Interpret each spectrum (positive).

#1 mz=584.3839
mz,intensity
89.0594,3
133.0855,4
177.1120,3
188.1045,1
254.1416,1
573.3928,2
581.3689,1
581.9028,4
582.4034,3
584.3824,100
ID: Fragments with one fitting formula: 133.0855 C6H13O3+, 89.0594 C4H9O2+. Retention time: 7.5 min.

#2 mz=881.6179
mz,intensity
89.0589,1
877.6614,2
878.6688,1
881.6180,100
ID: Best ion formula, uncertain: C44H90NaO15+. Another ion of the same compound would help confirm this. Retention time: 7.6 min.

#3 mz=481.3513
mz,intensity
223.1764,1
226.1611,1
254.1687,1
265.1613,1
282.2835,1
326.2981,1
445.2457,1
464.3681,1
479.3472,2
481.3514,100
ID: Best ion formula, uncertain: C26H50NaO6+. Another ion of the same compound would help confirm this. Retention time: 7.5 min.

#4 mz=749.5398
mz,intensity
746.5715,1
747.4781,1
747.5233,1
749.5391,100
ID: Best ion formula, uncertain: C38H78NaO12+. Another ion of the same compound would help confirm this. Retention time: 7.7 min.

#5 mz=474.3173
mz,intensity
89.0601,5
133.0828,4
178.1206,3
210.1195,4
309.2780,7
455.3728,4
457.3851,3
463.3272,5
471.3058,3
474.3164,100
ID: Fragments with one fitting formula: 89.0601 C4H9O2+. Retention time: 7.6 min.

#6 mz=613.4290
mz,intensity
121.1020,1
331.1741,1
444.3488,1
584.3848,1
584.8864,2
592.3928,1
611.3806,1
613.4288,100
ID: Best ion formula, uncertain: C32H62NaO9+. A better scan would help confirm this. Retention time: 7.5 min.

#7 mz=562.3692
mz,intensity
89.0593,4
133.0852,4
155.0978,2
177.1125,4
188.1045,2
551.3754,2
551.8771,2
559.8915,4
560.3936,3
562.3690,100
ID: Fragments with one fitting formula: 89.0593 C4H9O2+. Retention time: 7.5 min.

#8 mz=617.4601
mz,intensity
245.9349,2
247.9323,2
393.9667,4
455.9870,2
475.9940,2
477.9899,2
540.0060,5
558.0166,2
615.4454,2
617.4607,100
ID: Best ion formula, uncertain: C32H66NaO9+. Another ion of the same compound would help confirm this. Retention time: 7.7 min.

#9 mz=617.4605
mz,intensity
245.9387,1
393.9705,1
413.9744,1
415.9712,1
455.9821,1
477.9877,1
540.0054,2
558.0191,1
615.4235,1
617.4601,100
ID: Best ion formula, uncertain: C32H66NaO9+. Another ion of the same compound would help confirm this. Retention time: 7.7 min.

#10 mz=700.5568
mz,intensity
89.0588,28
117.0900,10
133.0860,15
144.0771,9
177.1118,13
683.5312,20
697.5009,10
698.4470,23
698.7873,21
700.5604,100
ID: Losses from the precursor: NH3 to 683.5312. Fragments with one fitting formula: 133.0860 C6H13O3+, 89.0588 C4H9O2+. Retention time: 7.7 min.

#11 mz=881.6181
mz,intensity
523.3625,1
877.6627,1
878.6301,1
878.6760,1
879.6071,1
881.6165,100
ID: Best ion formula, uncertain: C44H90NaO15+. Another ion of the same compound would help confirm this. Retention time: 7.6 min.

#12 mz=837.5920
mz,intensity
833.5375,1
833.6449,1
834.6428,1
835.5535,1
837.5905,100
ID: Best ion formula, uncertain: C42H86NaO14+. Another ion of the same compound would help confirm this. Retention time: 7.6 min.

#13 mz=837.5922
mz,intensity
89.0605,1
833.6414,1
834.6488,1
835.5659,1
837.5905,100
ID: Best ion formula, uncertain: C42H86NaO14+. Another ion of the same compound would help confirm this. Retention time: 7.6 min.

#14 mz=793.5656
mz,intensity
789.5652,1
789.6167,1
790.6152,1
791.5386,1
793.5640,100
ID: Best ion formula, uncertain: C40H82NaO13+. Another ion of the same compound would help confirm this. Retention time: 7.6 min.

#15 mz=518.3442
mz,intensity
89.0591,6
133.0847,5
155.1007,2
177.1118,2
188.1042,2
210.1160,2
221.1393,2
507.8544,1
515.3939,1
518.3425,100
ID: Fragments with one fitting formula: 89.0591 C4H9O2+. Retention time: 7.5 min.

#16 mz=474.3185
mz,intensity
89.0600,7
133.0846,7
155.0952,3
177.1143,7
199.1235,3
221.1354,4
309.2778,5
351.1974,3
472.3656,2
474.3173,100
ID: Fragments with one fitting formula: 89.0600 C4H9O2+. Retention time: 7.5 min.

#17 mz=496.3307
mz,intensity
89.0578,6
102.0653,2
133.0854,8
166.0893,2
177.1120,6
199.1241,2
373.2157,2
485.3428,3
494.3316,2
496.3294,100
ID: Fragments with one fitting formula: 102.0653 C3H8N3O+. Retention time: 7.5 min.

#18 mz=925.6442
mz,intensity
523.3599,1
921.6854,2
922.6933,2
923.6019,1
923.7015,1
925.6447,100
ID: Best ion formula, uncertain: C46H94NaO16+. Another ion of the same compound would help confirm this. Retention time: 7.6 min.

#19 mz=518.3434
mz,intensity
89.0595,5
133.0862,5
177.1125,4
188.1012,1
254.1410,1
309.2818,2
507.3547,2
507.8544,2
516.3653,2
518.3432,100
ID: Fragments with one fitting formula: 133.0862 C6H13O3+, 89.0595 C4H9O2+. Retention time: 7.5 min.

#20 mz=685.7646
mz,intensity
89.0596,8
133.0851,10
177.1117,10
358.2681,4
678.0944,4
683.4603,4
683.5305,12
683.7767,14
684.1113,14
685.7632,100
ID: Fragments with one fitting formula: 89.0596 C4H9O2+. Retention time: 7.7 min.

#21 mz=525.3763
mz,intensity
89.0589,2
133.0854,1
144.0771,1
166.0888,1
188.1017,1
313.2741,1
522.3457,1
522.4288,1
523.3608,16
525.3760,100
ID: Best ion formula, uncertain: C28H54NaO7+. A better scan would help confirm this. Retention time: 7.5 min.

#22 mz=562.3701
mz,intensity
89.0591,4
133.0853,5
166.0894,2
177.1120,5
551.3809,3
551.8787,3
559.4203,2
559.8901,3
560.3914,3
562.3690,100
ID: Fragments with one fitting formula: 89.0591 C4H9O2+. Retention time: 7.5 min.

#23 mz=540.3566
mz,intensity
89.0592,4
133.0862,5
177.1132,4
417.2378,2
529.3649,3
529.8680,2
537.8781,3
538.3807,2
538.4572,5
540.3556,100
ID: Fragments with one fitting formula: 133.0862 C6H13O3+, 89.0592 C4H9O2+. Retention time: 7.5 min.

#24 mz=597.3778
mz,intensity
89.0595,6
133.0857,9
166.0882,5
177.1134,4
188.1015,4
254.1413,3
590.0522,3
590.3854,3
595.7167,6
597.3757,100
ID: Fragments with one fitting formula: 133.0857 C6H13O3+, 89.0595 C4H9O2+. Retention time: 7.8 min.

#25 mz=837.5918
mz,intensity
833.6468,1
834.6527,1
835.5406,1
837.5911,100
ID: Best ion formula, uncertain: C42H86NaO14+. Another ion of the same compound would help confirm this. Retention time: 7.6 min.

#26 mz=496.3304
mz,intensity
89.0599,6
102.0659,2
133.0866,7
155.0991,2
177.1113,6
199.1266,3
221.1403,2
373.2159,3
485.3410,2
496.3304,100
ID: Fragments with one fitting formula: 102.0659 C3H8N3O+, 89.0599 C4H9O2+. Retention time: 7.5 min.

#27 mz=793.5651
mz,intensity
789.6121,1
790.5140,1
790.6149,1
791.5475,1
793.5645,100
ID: Best ion formula, uncertain: C40H82NaO13+. Another ion of the same compound would help confirm this. Retention time: 7.6 min.

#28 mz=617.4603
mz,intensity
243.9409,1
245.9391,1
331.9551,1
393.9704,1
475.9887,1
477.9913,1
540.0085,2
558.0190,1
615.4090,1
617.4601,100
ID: Best ion formula, uncertain: C32H66NaO9+. Another ion of the same compound would help confirm this. Retention time: 7.7 min.

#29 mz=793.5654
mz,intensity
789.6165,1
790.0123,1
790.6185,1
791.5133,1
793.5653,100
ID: Best ion formula, uncertain: C40H82NaO13+. Another ion of the same compound would help confirm this. Retention time: 7.6 min.

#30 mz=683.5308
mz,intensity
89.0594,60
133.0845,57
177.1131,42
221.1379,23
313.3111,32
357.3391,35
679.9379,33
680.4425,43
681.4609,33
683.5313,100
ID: Best ion formula, uncertain: C36H75O11+. A better scan would help confirm this. Retention time: 7.7 min.

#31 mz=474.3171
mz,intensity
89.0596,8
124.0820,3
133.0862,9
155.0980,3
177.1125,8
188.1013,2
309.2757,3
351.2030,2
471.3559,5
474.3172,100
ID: Fragments with one fitting formula: 133.0862 C6H13O3+, 89.0596 C4H9O2+. Retention time: 7.6 min.

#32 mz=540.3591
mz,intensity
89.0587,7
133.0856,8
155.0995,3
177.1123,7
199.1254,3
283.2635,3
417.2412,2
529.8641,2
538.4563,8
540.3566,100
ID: Best ion formula, uncertain: C28H52NaO8+. What was isolated is the M+1 isotope of that ion. Retention time: 7.5 min.

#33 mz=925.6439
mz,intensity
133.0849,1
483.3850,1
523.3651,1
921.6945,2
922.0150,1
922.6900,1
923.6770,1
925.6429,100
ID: Best ion formula, uncertain: C46H94NaO16+. Another ion of the same compound would help confirm this. Retention time: 7.6 min.

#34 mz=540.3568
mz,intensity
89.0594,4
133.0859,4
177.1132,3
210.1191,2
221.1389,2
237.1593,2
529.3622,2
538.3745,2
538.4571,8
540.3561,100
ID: Fragments with one fitting formula: 133.0859 C6H13O3+, 89.0594 C4H9O2+. Retention time: 7.5 min.
